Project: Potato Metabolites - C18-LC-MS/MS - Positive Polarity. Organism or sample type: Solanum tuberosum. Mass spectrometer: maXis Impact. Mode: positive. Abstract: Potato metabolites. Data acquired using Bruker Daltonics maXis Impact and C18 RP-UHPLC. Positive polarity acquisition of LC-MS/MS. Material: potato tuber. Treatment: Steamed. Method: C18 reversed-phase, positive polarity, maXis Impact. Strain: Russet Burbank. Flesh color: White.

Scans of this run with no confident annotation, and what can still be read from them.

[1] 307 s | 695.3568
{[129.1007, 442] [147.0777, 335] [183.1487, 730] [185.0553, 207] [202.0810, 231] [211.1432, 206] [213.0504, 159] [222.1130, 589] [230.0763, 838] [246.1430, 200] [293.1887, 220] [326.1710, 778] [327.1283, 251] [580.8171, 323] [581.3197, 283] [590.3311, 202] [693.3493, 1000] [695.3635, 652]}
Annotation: Unknown.

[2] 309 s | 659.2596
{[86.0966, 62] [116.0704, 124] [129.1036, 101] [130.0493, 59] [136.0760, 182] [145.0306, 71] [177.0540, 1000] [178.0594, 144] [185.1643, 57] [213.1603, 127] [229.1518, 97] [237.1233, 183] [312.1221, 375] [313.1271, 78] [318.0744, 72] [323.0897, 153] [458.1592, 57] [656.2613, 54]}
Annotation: Ion formula probably C36H39N2O10+. Confidence 0.55.
Peak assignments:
- 86.0966 C5H12N+
- 116.0704 C5H10NO2+
- 130.0493 C5H8NO3+
- 136.0760 C8H10NO+
- 177.0540 C10H9O3+
- 185.1643 C10H21N2O+
- 213.1603 C11H21N2O2+
- 237.1233 C12H17N2O3+
- 312.1221 C18H18NO4+
- 318.0744 C19H12NO4+
- 323.0897 C19H15O5+
- 458.1592 C27H24NO6+

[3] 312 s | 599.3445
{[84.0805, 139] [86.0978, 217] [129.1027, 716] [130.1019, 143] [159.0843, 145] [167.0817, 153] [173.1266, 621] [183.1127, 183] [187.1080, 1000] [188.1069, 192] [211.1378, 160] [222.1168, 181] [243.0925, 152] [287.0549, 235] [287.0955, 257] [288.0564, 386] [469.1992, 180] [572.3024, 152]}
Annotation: By mass alone: 84.0805 C5H10N+.

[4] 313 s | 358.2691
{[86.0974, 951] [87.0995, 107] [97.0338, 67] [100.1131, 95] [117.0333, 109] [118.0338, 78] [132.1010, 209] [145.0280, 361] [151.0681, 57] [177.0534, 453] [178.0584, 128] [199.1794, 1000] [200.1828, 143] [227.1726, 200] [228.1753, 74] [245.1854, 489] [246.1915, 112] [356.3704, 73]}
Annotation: C18H36N3O4+; most likely C18H35N3O4 as [M+H]+. No structure assigned. Confidence 0.81.
Possible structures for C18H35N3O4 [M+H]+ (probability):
- Ile-Ile-Ile, CCC(C)C(N)C(=O)NC(C(=O)NC(C(=O)O)C(C)CC)C(C)CC 0.15
- Leu-leu-leu, CC(C)CC(N)C(=O)NC(CC(C)C)C(=O)NC(CC(C)C)C(=O)O 0.15
- Ile-Leu-Leu, CCC(C)C(N)C(=O)NC(CC(C)C)C(=O)NC(CC(C)C)C(=O)O 0.05
- Ile-Ile-Leu, CCC(C)C(N)C(=O)NC(C(=O)NC(CC(C)C)C(=O)O)C(C)CC 0.05
- Leu-Ile-Ile, CCC(C)C(NC(=O)C(NC(=O)C(N)CC(C)C)C(C)CC)C(=O)O 0.05
- other 0.55
Peak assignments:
- 117.0333 C8H5O+
- 132.1010 C6H14NO2+
- 145.0280 C9H5O2+
- 199.1794 C11H23N2O+
- 245.1854 C12H25N2O3+

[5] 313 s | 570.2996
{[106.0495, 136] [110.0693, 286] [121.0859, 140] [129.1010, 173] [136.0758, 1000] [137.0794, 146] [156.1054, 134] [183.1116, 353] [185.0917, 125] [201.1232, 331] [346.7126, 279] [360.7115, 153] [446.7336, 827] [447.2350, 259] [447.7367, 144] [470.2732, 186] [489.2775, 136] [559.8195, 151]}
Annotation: By mass alone: 136.0758 C8H10NO+, 121.0859 C5H13O3+, 106.0495 C3H8NO3+. Commonly read as 136.0758 (tyrosine immonium), though other structures fit.

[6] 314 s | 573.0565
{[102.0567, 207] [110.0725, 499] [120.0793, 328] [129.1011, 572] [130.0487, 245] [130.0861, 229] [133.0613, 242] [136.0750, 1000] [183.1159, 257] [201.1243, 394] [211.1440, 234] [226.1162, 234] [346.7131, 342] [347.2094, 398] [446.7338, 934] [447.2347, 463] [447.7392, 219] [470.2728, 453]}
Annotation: No annotation.

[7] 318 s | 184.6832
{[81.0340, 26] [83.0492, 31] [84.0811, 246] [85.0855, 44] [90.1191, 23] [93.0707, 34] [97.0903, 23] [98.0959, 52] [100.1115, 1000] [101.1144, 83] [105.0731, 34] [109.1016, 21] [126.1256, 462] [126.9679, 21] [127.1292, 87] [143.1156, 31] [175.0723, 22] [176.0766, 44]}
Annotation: Not annotated.

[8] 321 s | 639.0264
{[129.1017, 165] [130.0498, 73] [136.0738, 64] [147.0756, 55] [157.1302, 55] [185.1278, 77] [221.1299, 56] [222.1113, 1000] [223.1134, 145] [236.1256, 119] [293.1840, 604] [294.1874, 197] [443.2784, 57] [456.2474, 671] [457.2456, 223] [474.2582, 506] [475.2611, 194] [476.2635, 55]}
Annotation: By mass alone: 147.0756 C5H11N2O3+, 130.0498 C5H8NO3+.

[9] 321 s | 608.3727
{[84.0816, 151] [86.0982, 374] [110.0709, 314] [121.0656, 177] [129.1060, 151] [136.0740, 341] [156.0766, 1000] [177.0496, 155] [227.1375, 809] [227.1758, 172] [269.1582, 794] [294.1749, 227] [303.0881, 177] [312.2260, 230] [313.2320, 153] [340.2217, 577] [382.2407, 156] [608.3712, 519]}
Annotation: By mass alone: 121.0656 C8H9O+, 110.0709 C5H8N3+, 84.0816 C5H10N+. Commonly read as 110.0709 (histidine immonium), 84.0816 (lysine or pipecolate immonium), though other structures fit.

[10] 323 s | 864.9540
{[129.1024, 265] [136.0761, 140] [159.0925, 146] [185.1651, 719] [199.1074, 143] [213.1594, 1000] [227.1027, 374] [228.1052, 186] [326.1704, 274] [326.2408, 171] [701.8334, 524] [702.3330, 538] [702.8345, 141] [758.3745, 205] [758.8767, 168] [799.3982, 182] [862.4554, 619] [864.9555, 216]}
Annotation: By mass alone: 136.0761 C8H10NO+.

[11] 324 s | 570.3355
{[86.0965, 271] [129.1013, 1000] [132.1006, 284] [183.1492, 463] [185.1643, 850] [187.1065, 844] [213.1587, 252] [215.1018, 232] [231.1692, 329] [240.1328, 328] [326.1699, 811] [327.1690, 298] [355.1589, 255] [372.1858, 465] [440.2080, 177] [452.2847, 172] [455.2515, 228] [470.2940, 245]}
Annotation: By mass alone: 86.0965 C5H12N+. Commonly read as 86.0965 (leucine or isoleucine immonium), though other structures fit.

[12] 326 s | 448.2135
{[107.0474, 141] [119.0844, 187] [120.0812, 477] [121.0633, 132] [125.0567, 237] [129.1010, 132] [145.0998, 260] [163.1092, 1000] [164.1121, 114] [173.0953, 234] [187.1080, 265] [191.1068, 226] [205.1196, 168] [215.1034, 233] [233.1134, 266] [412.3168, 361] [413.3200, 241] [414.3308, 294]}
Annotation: By mass alone: 120.0812 C8H10N+. Commonly read as 120.0812 (phenylalanine immonium), though other structures fit.

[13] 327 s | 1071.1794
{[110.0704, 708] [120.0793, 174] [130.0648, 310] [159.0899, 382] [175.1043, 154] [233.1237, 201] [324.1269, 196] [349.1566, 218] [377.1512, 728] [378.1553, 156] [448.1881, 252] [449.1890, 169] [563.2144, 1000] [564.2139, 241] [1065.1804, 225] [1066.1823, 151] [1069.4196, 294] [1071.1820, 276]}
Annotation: By mass alone: 130.0648 C9H8N+, 110.0704 C5H8N3+. Commonly read as 130.0648 (indole methylene), 110.0704 (histidine immonium), though other structures fit.

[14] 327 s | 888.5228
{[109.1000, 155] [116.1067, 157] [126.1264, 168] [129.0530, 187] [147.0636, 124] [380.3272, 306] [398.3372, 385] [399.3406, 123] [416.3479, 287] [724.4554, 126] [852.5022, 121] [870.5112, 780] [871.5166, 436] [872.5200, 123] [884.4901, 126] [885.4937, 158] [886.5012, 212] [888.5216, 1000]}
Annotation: Precursor loses H2O to 870.5112, 2 H2O to 852.5022.

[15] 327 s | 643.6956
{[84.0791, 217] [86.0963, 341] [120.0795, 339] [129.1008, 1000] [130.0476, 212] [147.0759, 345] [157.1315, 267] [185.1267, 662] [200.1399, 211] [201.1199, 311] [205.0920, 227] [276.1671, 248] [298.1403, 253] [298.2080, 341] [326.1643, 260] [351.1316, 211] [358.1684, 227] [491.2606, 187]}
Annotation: By mass alone: 147.0759 C5H11N2O3+, 86.0963 C5H12N+. Commonly read as 86.0963 (leucine or isoleucine immonium), though other structures fit.

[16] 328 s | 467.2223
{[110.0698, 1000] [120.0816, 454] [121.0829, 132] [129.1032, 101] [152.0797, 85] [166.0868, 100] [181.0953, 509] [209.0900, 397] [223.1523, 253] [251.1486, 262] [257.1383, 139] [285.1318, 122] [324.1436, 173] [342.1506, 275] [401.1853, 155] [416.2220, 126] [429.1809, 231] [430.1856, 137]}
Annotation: By mass alone: 166.0868 C9H12NO2+.

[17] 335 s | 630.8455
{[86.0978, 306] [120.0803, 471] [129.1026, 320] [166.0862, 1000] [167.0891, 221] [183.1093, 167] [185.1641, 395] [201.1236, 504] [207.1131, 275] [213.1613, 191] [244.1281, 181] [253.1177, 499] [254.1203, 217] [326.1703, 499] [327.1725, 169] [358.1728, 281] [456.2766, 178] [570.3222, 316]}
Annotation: By mass alone: 120.0803 C8H10N+. Commonly read as 120.0803 (phenylalanine immonium), though other structures fit.

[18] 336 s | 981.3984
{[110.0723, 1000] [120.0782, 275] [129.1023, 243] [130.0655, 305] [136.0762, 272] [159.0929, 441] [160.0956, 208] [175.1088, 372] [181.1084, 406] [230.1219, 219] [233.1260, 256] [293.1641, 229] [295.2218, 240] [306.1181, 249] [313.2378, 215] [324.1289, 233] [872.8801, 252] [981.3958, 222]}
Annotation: By mass alone: 136.0762 C8H10NO+, 130.0655 C9H8N+. Commonly read as 136.0762 (tyrosine immonium), 130.0655 (indole methylene), though other structures fit.

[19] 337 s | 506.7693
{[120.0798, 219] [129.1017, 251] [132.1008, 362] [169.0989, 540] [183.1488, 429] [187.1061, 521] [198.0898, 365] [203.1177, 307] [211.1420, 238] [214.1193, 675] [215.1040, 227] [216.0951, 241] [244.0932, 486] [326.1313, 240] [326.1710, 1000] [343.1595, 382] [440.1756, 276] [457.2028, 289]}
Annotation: By mass alone: 120.0798 C8H10N+. Commonly read as 120.0798 (phenylalanine immonium), though other structures fit.

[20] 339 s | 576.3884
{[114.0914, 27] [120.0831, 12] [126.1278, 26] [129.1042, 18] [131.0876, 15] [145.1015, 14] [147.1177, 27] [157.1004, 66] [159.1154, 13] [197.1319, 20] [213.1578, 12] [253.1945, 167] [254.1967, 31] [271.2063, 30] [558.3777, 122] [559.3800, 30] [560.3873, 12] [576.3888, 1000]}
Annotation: [M+H]+ of C33H53NO7; a weak lead is 3beta-{O-glucopyranosyloxy}-22alphaN-spirosol-5-ene, CC1CCC2(NC1)OC1CC3C4CC=C5CC(OC6OC(CO)C(O)C(O)C6O)CCC5(C)C4CCC3(C)C1C2C or something close to it. Class: Steroids and steroid derivatives. Confidence 0.54.
Possible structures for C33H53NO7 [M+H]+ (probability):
- 3beta-{O-glucopyranosyloxy}-22alphaN-spirosol-5-ene, CC1CCC2(NC1)OC1CC3C4CC=C5CC(OC6OC(CO)C(O)C(O)C6O)CCC5(C)C4CCC3(C)C1C2C 0.54
- other 0.46
Peak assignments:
- 114.0914 C6H12NO+
- 126.1278 C8H16N+
- 145.1015 C11H13+
- 157.1004 C12H13+
- 197.1319 C15H17+
- 253.1945 C19H25+
- 271.2063 C19H27O+
- 558.3777 C33H52NO6+ (H2O lost)
- 576.3888 precursor

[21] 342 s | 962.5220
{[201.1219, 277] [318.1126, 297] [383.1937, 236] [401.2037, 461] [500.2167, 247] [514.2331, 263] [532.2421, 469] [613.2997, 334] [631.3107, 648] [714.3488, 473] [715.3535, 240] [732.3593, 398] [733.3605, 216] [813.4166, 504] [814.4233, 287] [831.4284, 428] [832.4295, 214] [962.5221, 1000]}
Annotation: C42H76N9O14S+; most likely C42H75N9O14S as [M+H]+. No structure assigned. Confidence 0.80.

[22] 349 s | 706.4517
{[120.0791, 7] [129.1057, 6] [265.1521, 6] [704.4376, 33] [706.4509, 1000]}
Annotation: Ion formula probably C39H64NO10+. A better scan would help confirm this.

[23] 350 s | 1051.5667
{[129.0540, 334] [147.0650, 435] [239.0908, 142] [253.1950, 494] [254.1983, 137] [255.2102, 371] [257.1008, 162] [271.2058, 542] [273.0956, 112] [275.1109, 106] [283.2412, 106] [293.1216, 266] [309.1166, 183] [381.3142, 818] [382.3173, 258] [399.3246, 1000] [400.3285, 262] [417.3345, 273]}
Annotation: C51H87O22+; most likely C51H86O22 as [M+H]+. No structure assigned. Class: Steroids and steroid derivatives. Confidence 0.84.
Peak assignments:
- 129.0540 C6H9O3+
- 147.0650 C6H11O4+
- 239.0908 C12H15O5+
- 253.1950 C19H25+
- 255.2102 C19H27+
- 257.1008 C12H17O6+
- 271.2058 C19H27O+
- 273.0956 C12H17O7+
- 275.1109 C12H19O7+
- 283.2412 C21H31+
- 293.1216 C12H21O8+
- 309.1166 C12H21O9+
- 381.3142 C27H41O+
- 399.3246 C27H43O2+
- 417.3345 C27H45O3+

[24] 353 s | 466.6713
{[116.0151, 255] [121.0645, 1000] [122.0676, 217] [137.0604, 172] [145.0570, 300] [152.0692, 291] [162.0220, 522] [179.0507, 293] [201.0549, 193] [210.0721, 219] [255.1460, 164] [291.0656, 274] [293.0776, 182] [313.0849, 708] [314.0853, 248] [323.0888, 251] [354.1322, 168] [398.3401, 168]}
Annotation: By mass alone: 137.0604 C8H9O2+.

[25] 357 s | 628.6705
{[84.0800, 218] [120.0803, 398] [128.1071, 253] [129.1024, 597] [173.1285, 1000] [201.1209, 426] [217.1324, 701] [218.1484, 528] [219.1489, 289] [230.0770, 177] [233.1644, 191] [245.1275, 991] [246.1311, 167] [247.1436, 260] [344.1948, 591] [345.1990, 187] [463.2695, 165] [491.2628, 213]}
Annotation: By mass alone: 128.1071 C7H14NO+, 120.0803 C8H10N+, 84.0800 C5H10N+. Commonly read as 120.0803 (phenylalanine immonium), 84.0800 (lysine or pipecolate immonium), though other structures fit.
